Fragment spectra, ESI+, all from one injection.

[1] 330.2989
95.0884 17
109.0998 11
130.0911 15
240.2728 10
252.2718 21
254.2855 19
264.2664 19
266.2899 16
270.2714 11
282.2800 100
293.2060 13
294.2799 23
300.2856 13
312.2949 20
Ranked ion formulas (unconfirmed): C19H40NO3+, score 0.09. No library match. Retention time: 5.8 min.

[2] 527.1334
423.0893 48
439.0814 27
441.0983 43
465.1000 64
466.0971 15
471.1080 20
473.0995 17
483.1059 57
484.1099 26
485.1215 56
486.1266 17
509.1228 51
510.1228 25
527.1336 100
Ion C30H23O9+, likely [M+H]+ of C30H22O9; structure open. Retention time: 5.9 min.

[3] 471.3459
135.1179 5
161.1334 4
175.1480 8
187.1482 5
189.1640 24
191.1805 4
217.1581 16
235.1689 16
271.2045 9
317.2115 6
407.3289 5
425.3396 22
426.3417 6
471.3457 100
Likely enoxolone, CC1(C(=O)O)CCC2(C)CCC3(C)C(=CC(=O)C4C5(C)CCC(O)C(C)(C)C5CCC43C)C2C1 (C30H46O4, [M+H]+). Likely class: Prenol lipids. Estimated probability 0.85. Retention time: 6.2 min.
Peaks:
135.1179: C10H15+
161.1334: C12H17+
175.1480: C13H19+
187.1482: C14H19+
189.1640: C14H21+
191.1805: C14H23+
217.1581: C15H21O+
235.1689: C15H23O2+
317.2115: C20H29O3+
471.3457: precursor
Structure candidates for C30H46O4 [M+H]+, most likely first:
enoxolone, CC1(C(=O)O)CCC2(C)CCC3(C)C(=CC(=O)C4C5(C)CCC(O)C(C)(C)C5CCC43C)C2C1: 0.85
other: 0.15

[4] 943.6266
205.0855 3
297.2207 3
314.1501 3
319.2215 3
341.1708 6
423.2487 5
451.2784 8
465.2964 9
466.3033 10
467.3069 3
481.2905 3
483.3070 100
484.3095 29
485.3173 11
Ion formula probably C56H88NaO10+. Estimated probability 0.84. Retention time: 6.5 min.
Peaks:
465.2964: C28H42NaO4+

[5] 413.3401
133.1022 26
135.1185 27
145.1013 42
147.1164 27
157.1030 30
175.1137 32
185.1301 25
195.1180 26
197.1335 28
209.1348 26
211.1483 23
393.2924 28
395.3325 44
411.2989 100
The ion is C28H45O2+. Some main peaks are unassigned, so the spectrum may be mixed. Retention time: 7.6 min.

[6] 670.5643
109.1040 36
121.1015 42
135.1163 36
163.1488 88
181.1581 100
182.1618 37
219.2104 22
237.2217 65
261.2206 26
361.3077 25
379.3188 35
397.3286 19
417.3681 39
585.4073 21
Low-mass fragments fit 163.1488 C12H19+, 135.1163 C10H15+, 121.1015 C9H13+. Formula: undetermined. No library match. Retention time: 9.1 min.

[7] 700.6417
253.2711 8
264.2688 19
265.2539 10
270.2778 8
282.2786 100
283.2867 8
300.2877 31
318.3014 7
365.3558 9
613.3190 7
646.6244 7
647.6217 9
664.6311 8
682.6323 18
Ion C42H86NO6+, likely [M+H]+ of C42H85NO6; structure open. Likely class: Sphingolipids. Estimated probability 0.93. Retention time: 11.5 min.
Peaks:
264.2688: C18H34N+
265.2539: C18H33O+
282.2786: C18H36NO+
318.3014: C18H40NO3+
682.6323: C42H84NO5+ loss of H2O

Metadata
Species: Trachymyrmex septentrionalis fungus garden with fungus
Acquired on: maXis
Strain: JKS1884
Method: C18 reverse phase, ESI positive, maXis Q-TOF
Extract: dichloromethane-methanol 2:1
Material: fungus garden
Title: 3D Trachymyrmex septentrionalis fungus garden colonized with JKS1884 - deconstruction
